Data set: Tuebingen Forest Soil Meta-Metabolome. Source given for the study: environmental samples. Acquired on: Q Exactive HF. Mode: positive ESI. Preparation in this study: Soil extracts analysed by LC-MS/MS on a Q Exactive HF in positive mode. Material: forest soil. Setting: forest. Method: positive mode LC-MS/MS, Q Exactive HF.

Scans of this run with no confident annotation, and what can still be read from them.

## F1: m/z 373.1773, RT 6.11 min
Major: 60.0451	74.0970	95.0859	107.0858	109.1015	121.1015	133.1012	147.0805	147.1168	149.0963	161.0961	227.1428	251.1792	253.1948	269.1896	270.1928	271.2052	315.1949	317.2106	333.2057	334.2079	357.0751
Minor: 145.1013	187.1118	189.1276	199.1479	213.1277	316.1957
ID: Likely formula C20H30O4 ([M+K]+, ion C20H30KO4+). Another ion of the same compound would help confirm this.
Peaks: 333.2057: C20H29O4+ (HK lost); 317.2106: C20H29O3+ (HKO lost); 271.2052: C19H27O+ (CH3KO3 lost); 269.1896: C19H25O+ (CH5KO3 lost); 253.1948: C19H25+ (CH5KO4 lost); 251.1792: C19H23+ (CH7KO4 lost); 227.1428: C16H19O+ (C4H11KO3 lost); 213.1277: C15H17O+ (C5H13KO3 lost); 199.1479: C15H19+ (C5H11KO4 lost); 189.1276: C13H17O+ (C7H13KO3 lost); 187.1118: C13H15O+ (C7H15KO3 lost); 161.0961: C11H13O+; 147.0805: C10H11O+; 109.1015: C8H13+; 107.0858: C8H11+; 95.0859: C7H11+

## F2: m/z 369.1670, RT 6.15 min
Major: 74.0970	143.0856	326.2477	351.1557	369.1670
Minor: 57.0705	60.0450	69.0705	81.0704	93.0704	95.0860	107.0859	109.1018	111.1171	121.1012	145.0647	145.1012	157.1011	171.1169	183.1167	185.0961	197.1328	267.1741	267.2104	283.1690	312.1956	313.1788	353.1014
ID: Best ion formula, uncertain: C20H26NaO5+.

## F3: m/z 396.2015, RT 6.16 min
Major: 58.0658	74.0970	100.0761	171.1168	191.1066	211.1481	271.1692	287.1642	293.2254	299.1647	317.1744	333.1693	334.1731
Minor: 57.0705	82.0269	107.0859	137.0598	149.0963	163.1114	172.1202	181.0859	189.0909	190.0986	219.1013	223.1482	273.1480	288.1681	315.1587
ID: Best ion formula, uncertain: C20H30NO7+.
Peaks: 333.1693: C19H25O5+ (CH5NO2 lost); 317.1744: C19H25O4+ (CH5NO3 lost); 315.1587: C19H23O4+ (CH7NO3 lost); 299.1647: C19H23O3+ (CH7NO4 lost); 287.1642: C18H23O3+ (C2H7NO4 lost); 273.1480: C17H21O3+ (C3H9NO4 lost); 271.1692: C18H23O2+ (C2H7NO5 lost); 223.1482: C17H19+ (C3H11NO7 lost); 219.1013: C13H15O3+ (C7H15NO4 lost); 211.1481: C16H19+ (C4H11NO7 lost); 191.1066: C12H15O2+; 189.0909: C12H13O2+; 181.0859: C10H13O3+; 171.1168: C13H15+; 163.1114: C11H15O+; 137.0598: C8H9O2+; 107.0859: C8H11+; 57.0705: C4H9+

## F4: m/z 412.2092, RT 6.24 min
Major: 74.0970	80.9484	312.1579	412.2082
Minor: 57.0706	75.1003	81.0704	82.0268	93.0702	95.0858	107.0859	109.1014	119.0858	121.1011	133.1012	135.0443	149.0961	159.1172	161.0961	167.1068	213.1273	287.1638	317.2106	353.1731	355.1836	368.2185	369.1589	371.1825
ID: Best ion formula, uncertain: C22H31NNaO5+. Another ion of the same compound would help confirm this.
Peaks: 412.2082: precursor; 371.1825: C20H28NaO5+ (C2H3N lost); 353.1731: C20H26NaO4+ (C2H5NO lost); 312.1579: C17H23NNaO3+ (C5H8O2 lost); 167.1068: C10H15O2+; 135.0443: C8H7O2+; 119.0858: C9H11+; 107.0859: C8H11+; 82.0268: C2H5NNaO+; 74.0970: C4H12N+; 57.0706: C4H9+

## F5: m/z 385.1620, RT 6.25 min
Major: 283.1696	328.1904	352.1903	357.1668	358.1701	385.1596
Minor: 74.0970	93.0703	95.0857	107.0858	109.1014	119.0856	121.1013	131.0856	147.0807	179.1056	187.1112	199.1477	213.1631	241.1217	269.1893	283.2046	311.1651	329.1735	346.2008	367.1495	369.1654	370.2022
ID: Mass differences fit CO to 357.1668. Fragments with one fitting formula: 109.1014 C8H13+, 107.0858 C8H11+, 95.0857 C7H11+, 74.0970 C4H12N+.

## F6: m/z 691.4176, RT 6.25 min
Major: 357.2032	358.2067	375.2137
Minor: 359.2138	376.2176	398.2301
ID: The ion is C40H60NaO8+. This scan alone may not settle the call.
Peaks: 375.2137: C20H32NaO5+; 357.2032: C20H30NaO4+

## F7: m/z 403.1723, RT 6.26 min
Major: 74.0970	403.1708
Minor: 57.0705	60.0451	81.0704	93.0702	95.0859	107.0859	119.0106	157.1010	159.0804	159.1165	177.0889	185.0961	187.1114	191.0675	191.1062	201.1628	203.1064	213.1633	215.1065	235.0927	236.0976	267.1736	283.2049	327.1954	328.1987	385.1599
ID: Fragments with one fitting formula: 159.0804 C11H11O+, 74.0970 C4H12N+.

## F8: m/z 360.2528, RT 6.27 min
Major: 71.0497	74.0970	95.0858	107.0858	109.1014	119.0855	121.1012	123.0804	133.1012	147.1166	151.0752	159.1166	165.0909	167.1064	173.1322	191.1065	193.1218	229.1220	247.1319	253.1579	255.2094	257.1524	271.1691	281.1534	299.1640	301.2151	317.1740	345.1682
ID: Best ion formula, uncertain: C22H34NO3+.
Peaks: 271.1691: C18H23O2+ (C4H11NO lost); 229.1220: C15H17O2+ (C7H17NO lost); 193.1218: C12H17O2+ (C10H17NO lost); 191.1065: C12H15O2+ (C10H19NO lost); 167.1064: C10H15O2+ (C12H19NO lost); 165.0909: C10H13O2+ (C12H21NO lost); 151.0752: C9H11O2+; 123.0804: C8H11O+; 119.0855: C9H11+; 109.1014: C8H13+; 107.0858: C8H11+; 95.0858: C7H11+; 74.0970: C4H12N+; 71.0497: C4H7O+

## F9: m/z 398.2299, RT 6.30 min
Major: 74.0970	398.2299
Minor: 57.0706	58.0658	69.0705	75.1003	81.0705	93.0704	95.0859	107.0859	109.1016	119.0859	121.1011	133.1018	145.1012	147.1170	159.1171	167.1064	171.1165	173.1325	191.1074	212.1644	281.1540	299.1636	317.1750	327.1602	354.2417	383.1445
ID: Likely formula C22H33NO4 ([M+Na]+, ion C22H33NNaO4+).
Ranked candidates for C22H33NO4 [M+Na]+: CC1(C(=O)O)CCCC2(C)C1CCC1(C)C3=C(CCC12)CN(CCO)C3=O (in silico): 0.05; C=C1C2CCC3(C(O)CC4C5(C)CCCC4(C4OCCN4C5O)C3C2)C1O: 0.05; other: 0.90
Peaks: 398.2299: precursor; 74.0970: C4H12N+; 57.0706: C4H9+

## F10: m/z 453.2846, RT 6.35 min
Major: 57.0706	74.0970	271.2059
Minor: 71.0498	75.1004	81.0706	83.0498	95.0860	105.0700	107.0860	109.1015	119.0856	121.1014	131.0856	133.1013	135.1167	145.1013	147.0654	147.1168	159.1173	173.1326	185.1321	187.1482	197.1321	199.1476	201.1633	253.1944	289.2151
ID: Fragments with one fitting formula: 147.0654 C6H11O4+, 109.1015 C8H13+, 74.0970 C4H12N+.

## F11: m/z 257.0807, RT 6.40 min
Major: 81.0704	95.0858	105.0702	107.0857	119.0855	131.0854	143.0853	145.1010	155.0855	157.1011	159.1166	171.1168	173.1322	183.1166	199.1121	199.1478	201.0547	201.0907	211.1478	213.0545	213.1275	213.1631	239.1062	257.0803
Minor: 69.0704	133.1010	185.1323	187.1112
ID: Best ion formula, uncertain: C15H13O4+.

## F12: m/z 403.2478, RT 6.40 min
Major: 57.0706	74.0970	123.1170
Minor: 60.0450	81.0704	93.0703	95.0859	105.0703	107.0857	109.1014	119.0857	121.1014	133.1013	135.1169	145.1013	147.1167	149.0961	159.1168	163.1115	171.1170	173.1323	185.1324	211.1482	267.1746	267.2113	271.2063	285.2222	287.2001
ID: The ion is C24H35O5+. Much of the strong signal is not assigned to this ion.

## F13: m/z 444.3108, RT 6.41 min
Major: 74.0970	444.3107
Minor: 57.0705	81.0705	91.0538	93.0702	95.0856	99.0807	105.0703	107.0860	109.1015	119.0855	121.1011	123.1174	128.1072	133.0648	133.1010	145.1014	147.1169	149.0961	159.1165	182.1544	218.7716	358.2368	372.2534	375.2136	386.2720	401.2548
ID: Best ion formula, uncertain: C27H42NO4+.
Ranked candidates for C27H38O4 [M+NH4]+: 1-hydroxy-25,27-didehydrovitamin D3 26,23-lactone, C=C1CC(CC(C)C2CCC3C(=CC=C4CC(O)CC(O)C4=C)CCCC32C)OC1=O: 0.14; C=C1CC(CC(C)C2CCC3C(=CC=C4CC(O)C(=C)C(O)C4)CCCC32C)OC1=O: 0.13; C=C1C(=CC=C2CCCC3(C)C2CCC3C(C)CC2C=C(C)C(=O)O2)CC(O)CC1O: 0.10; C=C1C(=CC=C2CCCC3(C)C2CCC3C(C)CC2OC(=O)CC2=C)CC(O)CC1O: 0.05; other: 0.58
Peaks: 444.3107: precursor; 372.2534: C23H34NO3+ (C4H8O lost); 182.1544: C11H20NO+; 133.0648: C9H9O+; 128.1072: C7H14NO+; 119.0855: C9H11+; 109.1015: C8H13+; 107.0860: C8H11+; 105.0703: C8H9+; 99.0807: C6H11O+; 95.0856: C7H11+; 93.0702: C7H9+; 91.0538: C7H7+; 81.0705: C6H9+; 74.0970: C4H12N+; 57.0705: C4H9+

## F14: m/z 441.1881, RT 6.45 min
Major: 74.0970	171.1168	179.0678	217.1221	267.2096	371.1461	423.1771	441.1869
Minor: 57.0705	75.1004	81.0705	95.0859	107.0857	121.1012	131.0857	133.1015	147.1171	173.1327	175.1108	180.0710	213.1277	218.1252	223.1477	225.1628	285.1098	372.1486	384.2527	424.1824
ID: Best ion formula, uncertain: C23H30NaO7+.
Peaks: 441.1869: precursor; 371.1461: C19H24NaO6+ (C4H6O lost); 285.1098: C15H18NaO4+ (C8H12O3 lost); 223.1477: C17H19+; 217.1221: C14H17O2+; 213.1277: C15H17O+; 179.0678: C8H12NaO3+; 171.1168: C13H15+; 107.0857: C8H11+; 95.0859: C7H11+; 81.0705: C6H9+; 57.0705: C4H9+

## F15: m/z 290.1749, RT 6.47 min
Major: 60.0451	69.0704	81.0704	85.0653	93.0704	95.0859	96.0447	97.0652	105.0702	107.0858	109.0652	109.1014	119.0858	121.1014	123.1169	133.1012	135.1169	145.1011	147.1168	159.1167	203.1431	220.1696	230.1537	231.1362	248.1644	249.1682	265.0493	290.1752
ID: Best ion formula, uncertain: C17H24NO3+.
Peaks: 290.1752: precursor; 248.1644: C15H22NO2+ (C2H2O lost); 230.1537: C15H20NO+ (C2H4O2 lost); 220.1696: C14H22NO+ (C3H2O2 lost); 203.1431: C14H19O+ (C3H5NO2 lost); 119.0858: C9H11+ (C8H13NO3 lost); 109.1014: C8H13+ (C9H11NO3 lost); 109.0652: C7H9O+ (C10H15NO2 lost); 107.0858: C8H11+ (C9H13NO3 lost); 105.0702: C8H9+ (C9H15NO3 lost); 97.0652: C6H9O+ (C11H15NO2 lost); 96.0447: C5H6NO+ (C12H18O2 lost); 95.0859: C7H11+ (C10H13NO3 lost); 93.0704: C7H9+ (C10H15NO3 lost); 85.0653: C5H9O+; 81.0704: C6H9+; 69.0704: C5H9+; 60.0451: C2H6NO+

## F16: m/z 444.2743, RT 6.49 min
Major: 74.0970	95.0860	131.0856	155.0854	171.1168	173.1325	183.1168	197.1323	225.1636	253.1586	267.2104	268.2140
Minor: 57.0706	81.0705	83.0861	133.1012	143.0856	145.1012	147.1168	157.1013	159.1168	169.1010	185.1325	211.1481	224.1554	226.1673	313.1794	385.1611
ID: Best ion formula, uncertain: C26H38NO5+.
Peaks: 313.1794: C20H25O3+ (C6H13NO2 lost); 267.2104: C20H27+ (C6H11NO5 lost); 253.1586: C18H21O+ (C8H17NO4 lost); 225.1636: C17H21+; 211.1481: C16H19+; 197.1323: C15H17+; 185.1325: C14H17+; 183.1168: C14H15+; 171.1168: C13H15+; 169.1010: C13H13+; 157.1013: C12H13+; 155.0854: C12H11+; 143.0856: C11H11+; 95.0860: C7H11+; 81.0705: C6H9+; 74.0970: C4H12N+; 57.0706: C4H9+

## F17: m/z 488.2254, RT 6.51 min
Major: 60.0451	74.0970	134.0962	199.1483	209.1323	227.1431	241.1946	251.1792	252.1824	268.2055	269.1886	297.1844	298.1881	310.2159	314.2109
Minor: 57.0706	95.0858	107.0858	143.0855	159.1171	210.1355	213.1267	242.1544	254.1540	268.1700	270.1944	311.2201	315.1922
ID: Fragments with one fitting formula: 143.0855 C11H11+, 134.0962 C9H12N+, 107.0858 C8H11+, 95.0858 C7H11+, 74.0970 C4H12N+.

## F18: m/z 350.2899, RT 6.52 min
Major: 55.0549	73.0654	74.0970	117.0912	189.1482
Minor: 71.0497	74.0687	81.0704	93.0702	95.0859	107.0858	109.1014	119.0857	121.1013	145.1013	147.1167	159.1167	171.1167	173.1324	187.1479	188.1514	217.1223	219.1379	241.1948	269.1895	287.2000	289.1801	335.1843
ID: Best ion formula, uncertain: C18H40NO5+.
Peaks: 189.1482: C10H21O3+ (C8H19NO2 lost); 117.0912: C6H13O2+; 109.1014: C8H13+; 107.0858: C8H11+; 74.0970: C4H12N+; 73.0654: C4H9O+; 55.0549: C4H7+

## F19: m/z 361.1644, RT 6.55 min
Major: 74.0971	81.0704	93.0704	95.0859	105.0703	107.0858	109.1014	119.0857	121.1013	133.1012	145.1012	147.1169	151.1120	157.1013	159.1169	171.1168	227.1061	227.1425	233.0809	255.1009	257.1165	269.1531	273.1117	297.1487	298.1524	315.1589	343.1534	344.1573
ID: Likely formula C20H24O6 ([M+H]+, ion C20H25O6+).
Peaks: 315.1589: C19H23O4+ (CH2O2 lost); 297.1487: C19H21O3+ (CH2O2 + H2O lost); 273.1117: C16H17O4+ (C4H8O2 lost); 269.1531: C18H21O2+ (C2H4O4 lost); 233.0809: C13H13O4+ (C7H12O2 lost); 227.1425: C16H19O+ (C4H6O5 lost); 227.1061: C15H15O2+ (C5H10O4 lost); 171.1168: C13H15+ (C7H10O6 lost); 157.1013: C12H13+; 151.1120: C10H15O+; 119.0857: C9H11+; 109.1014: C8H13+; 107.0858: C8H11+; 105.0703: C8H9+; 95.0859: C7H11+; 93.0704: C7H9+; 81.0704: C6H9+
